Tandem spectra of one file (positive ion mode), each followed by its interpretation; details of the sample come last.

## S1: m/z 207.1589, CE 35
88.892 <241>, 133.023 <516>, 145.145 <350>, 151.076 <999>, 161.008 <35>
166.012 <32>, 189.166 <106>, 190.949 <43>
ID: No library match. No formula scored well. Elutes at 27.9 min.

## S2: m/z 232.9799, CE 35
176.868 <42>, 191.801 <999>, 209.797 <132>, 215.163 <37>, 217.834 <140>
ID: Reads as inorganic or metal-containing ion. Confidence 0.65. Elutes at 28.2 min.

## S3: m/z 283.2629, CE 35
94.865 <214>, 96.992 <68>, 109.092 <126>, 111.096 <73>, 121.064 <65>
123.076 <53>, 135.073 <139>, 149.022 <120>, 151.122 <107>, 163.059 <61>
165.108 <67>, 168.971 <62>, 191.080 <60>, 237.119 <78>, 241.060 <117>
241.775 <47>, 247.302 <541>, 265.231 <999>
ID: Tentative composition C18H35O2+. Much of the strong signal is not assigned to this ion. Elutes at 28.1 min.

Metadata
Mass spectrometer: LTQ-FT (Thermo Fisher Scientific)
Run details: blank or medium control
Study: LC-MS analysis of parsley
